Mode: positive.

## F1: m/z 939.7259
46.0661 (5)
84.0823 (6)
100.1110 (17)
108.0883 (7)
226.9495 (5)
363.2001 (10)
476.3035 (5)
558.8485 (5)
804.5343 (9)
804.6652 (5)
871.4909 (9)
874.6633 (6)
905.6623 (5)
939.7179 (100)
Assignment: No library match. No confident formula. Fragments with one fitting formula: 100.1110 C6H14N+, 46.0661 C2H8N+.

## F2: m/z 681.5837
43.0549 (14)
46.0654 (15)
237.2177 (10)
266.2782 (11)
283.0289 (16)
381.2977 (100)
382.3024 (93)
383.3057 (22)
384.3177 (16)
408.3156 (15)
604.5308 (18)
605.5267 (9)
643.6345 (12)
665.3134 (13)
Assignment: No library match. No confident formula. Fragments with one fitting formula: 46.0654 C2H8N+, 43.0549 C3H7+.

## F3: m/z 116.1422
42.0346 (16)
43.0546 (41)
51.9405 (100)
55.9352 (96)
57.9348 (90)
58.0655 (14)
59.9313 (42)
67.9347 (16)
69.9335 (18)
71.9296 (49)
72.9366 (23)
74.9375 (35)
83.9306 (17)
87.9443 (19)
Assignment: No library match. No confident formula. Fragments with one fitting formula: 58.0655 C3H8N+, 43.0546 C3H7+.

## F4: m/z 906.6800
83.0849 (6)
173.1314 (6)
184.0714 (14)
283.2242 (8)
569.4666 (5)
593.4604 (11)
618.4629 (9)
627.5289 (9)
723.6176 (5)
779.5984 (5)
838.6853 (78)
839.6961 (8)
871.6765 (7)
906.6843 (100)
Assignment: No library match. No confident formula. Fragments with one fitting formula: 83.0849 C6H11+.

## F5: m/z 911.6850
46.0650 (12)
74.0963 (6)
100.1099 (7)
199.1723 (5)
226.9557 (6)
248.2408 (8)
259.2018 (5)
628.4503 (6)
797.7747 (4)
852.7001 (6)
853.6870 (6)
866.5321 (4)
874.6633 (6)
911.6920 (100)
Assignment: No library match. No confident formula. Fragments with one fitting formula: 74.0963 C4H12N+, 46.0650 C2H8N+.

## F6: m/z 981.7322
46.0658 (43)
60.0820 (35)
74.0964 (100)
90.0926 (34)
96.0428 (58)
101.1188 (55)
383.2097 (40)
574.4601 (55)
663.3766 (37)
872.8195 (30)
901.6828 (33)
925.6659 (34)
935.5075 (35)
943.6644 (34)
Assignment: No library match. No confident formula. Precursor loses C4H8 to 925.6659. Fragments with one fitting formula: 74.0964 C4H12N+, 46.0658 C2H8N+.

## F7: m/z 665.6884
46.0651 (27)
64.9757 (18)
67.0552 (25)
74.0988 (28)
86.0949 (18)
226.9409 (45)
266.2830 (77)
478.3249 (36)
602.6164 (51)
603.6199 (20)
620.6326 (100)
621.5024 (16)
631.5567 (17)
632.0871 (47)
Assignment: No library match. No confident formula. Precursor loses C2H7N to 620.6326. Fragments with one fitting formula: 67.0552 C5H7+, 46.0651 C2H8N+.

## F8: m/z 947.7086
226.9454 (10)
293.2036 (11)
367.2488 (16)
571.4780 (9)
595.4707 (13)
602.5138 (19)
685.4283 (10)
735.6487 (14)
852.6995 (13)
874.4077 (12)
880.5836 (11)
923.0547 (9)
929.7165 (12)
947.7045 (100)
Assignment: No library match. No confident formula.

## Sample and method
Species: Homo sapiens
Mass spectrometer: 6545 Q-TOF LC/MS
Title: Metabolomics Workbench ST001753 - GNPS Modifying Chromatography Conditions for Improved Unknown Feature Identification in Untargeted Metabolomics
Tags: GNPS
